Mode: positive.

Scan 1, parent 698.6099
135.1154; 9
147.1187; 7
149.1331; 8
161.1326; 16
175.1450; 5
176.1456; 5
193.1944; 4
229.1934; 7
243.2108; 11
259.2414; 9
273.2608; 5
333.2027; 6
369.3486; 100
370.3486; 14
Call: Likely formula C45H76O4 ([M+NH4]+, ion C45H80NO4+). This scan alone may not settle the call. Estimated probability 0.93. Retention time: 11.8 min.

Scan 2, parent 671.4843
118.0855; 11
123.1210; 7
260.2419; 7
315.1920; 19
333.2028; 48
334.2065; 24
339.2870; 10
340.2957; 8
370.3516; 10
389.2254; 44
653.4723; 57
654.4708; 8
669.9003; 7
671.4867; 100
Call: Neutral losses: H2O to 653.4723. Low-mass fragments fit 118.0855 C5H12NO2+. Retention time: 9.9 min.

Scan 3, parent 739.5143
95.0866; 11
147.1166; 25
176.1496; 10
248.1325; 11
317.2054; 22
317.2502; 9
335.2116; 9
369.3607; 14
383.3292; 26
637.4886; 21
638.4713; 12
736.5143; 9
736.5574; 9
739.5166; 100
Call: Low-mass fragments fit 147.1166 C11H15+. Retention time: 10.1 min.

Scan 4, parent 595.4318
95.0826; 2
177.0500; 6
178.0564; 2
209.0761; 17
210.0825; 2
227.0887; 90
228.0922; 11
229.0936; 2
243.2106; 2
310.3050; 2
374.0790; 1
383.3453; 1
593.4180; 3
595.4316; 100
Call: Best ion formula, uncertain: C36H60NaO5+. Class: Steroids and steroid derivatives. Estimated probability 0.59. Retention time: 10.3 min.

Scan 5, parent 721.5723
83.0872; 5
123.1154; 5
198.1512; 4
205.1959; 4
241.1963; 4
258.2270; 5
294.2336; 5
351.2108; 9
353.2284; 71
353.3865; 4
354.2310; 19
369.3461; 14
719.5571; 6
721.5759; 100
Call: Best ion formula, uncertain: C47H77O5+. This scan alone may not settle the call. Retention time: 11.3 min.

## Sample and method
Species: Mus musculus
Acquired on: impact
Sample: health: colorectal cancer; extract: methanol-water (1:1); method: C18 RP-UHPLC, Bruker Maxis Impact, positive ESI; material: caecum tissue
Data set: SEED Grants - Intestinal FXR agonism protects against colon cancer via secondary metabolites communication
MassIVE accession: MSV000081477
